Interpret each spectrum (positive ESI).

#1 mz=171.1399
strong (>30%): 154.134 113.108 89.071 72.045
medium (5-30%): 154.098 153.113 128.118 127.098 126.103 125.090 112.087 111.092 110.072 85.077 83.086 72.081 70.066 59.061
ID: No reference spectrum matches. Formula: undetermined. Low-mass fragments fit 83.086 C6H11+. Elutes at 18.3 min.

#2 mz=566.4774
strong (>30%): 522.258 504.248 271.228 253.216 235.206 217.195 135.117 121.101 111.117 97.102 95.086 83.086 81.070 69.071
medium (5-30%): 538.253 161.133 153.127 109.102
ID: Ion formula probably C34H64NO5+. Confidence 0.61. Elutes at 18.4 min.
Annotated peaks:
- 271.228 C16H31O3+
- 253.216 C16H29O2+
- 235.206 C16H27O+
- 217.195 C16H25+
- 161.133 C12H17+
- 153.127 C10H17O+
- 135.117 C10H15+
- 121.101 C9H13+
- 111.117 C8H15+
- 109.102 C8H13+
- 97.102 C7H13+
- 95.086 C7H11+
- 83.086 C6H11+
- 81.070 C6H9+
- 69.071 C5H9+

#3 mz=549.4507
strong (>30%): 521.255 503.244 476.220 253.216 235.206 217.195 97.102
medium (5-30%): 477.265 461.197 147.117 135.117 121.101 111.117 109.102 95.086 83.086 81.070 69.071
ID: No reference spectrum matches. Formula: undetermined. Low-mass fragments fit 147.117 C11H15+, 135.117 C10H15+, 121.101 C9H13+, 111.117 C8H15+, 109.102 C8H13+, 97.102 C7H13+, 95.086 C7H11+, 83.086 C6H11+, 81.070 C6H9+, 69.071 C5H9+. Elutes at 18.4 min.

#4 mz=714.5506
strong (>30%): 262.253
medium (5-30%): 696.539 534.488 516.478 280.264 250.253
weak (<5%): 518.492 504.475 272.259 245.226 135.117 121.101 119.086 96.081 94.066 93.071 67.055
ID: Likely formula C40H75NO9 ([M+H]+, ion C40H76NO9+). Confidence 0.95. Elutes at 18.4 min.
Annotated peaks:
- 534.488 C34H64NO3+ (loss of C6H12O6)
- 516.478 C34H62NO2+ (loss of C6H14O7)
- 280.264 C18H34NO+
- 262.253 C18H32N+
- 250.253 C17H32N+
- 121.101 C9H13+

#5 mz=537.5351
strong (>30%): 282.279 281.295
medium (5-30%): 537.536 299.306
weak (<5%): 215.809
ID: [M+H]+ of C34H68N2O2; probably N-[2-(hexadecanoylamino)ethyl]hexadecanamide, CCCCCCCCCCCCCCCC(=O)NCCNC(=O)CCCCCCCCCCCCCCC or a near isomer. Likely class: Fatty Acyls. Confidence 0.73. Elutes at 18.8 min.
Candidates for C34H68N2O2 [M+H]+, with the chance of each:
- N-[2-(hexadecanoylamino)ethyl]hexadecanamide, CCCCCCCCCCCCCCCC(=O)NCCNC(=O)CCCCCCCCCCCCCCC 0.73
- 2-hexyl-N-[2-(2-hexyldecanoylamino)ethyl]decanamide, CCCCCCCCC(CCCCCC)C(=O)NCCNC(=O)C(CCCCCC)CCCCCCCC 0.04
- not listed 0.23
Annotated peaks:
- 537.536 C34H69N2O2+ (precursor)
- 299.306 C18H39N2O+
- 282.279 C18H36NO+
- 281.295 C18H37N2+

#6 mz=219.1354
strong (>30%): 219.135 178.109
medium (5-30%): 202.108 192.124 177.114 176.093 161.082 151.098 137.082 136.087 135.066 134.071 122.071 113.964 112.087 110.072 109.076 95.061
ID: Ion formula probably C10H15N6+. Confidence 0.74. Elutes at 18.8 min.
Annotated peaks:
- 219.135 C10H15N6+ (precursor)
- 192.124 C9H14N5+ (loss of HCN)
- 178.109 C8H12N5+ (loss of C2H3N)
- 176.093 C8H10N5+ (loss of C2H5N)
- 161.082 C8H9N4+ (loss of C2H6N2)
- 151.098 C7H11N4+ (loss of C3H4N2)
- 137.082 C6H9N4+ (loss of C4H6N2)
- 136.087 C7H10N3+ (loss of C3H5N3)
- 135.066 C6H7N4+ (loss of C4H8N2)
- 134.071 C7H8N3+ (loss of C3H7N3)
- 122.071 C6H8N3+ (loss of C4H7N3)
- 112.087 C5H10N3+ (loss of C5H5N3)
- 110.072 C5H8N3+ (loss of C5H7N3)
- 109.076 C6H9N2+ (loss of C4H6N4)
- 95.061 C5H7N2+ (loss of C5H8N4)

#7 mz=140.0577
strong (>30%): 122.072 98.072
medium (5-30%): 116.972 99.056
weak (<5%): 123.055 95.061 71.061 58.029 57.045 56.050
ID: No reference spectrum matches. Formula: undetermined. Low-mass fragments fit 99.056 C4H7N2O+. Elutes at 18.9 min.

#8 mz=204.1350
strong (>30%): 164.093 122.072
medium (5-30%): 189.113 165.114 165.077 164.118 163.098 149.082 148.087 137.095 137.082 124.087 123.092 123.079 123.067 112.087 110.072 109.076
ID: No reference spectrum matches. Formula: undetermined. Low-mass fragments fit 164.118 C9H14N3+, 148.087 C8H10N3+, 112.087 C5H10N3+. Elutes at 19.1 min.

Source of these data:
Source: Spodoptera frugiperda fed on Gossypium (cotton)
Mass spectrometer: Q Exactive
Preparation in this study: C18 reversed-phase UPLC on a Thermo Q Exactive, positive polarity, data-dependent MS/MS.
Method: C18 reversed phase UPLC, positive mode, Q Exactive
Material: larval faeces
Dataset: Massive Cotton pos gutcontent faeces
